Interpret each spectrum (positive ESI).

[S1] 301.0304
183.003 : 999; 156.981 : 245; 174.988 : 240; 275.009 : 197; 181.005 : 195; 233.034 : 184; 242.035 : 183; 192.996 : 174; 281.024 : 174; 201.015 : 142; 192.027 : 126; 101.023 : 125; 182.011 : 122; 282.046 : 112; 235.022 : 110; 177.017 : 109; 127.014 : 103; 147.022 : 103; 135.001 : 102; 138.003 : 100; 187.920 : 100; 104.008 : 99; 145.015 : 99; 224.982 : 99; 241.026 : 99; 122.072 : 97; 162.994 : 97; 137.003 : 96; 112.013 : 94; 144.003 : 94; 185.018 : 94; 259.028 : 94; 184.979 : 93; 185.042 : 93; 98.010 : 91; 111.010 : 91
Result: Precursor loses HF to 281.024. No confident formula. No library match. Observed at 26 s.

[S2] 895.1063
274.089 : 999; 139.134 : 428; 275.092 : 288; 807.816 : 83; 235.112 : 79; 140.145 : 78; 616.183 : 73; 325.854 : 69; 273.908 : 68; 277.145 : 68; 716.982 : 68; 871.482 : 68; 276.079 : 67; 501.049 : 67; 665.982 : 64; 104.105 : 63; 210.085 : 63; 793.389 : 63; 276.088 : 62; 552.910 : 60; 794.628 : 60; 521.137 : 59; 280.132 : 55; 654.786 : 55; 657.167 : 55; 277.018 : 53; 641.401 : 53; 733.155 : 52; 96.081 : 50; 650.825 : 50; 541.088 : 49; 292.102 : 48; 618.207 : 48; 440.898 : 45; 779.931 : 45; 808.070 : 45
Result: Low-mass fragments fit 140.145 C9H18N+, 104.105 C5H14NO+. No confident formula. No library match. Observed at 496 s.

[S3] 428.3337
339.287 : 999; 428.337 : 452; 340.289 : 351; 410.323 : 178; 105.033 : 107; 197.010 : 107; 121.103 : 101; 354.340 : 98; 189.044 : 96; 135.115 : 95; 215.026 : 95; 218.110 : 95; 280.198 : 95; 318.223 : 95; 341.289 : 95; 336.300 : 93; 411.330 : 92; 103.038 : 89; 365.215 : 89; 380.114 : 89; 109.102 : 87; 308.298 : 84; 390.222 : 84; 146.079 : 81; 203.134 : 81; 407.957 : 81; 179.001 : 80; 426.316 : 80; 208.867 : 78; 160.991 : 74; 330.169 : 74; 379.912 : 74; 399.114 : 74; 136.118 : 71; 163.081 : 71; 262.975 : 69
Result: Precursor loses H2O to 410.323. Low-mass fragments fit 121.103 C9H13+, 109.102 C8H13+, 103.038 C4H7O3+. No confident formula. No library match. Observed at 574 s.

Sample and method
Source given for the study: mixed oral bacterial isolates
Instrument: maXis
Material: biofilm extract
Data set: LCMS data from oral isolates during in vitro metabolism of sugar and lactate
Keywords: oral bacteria
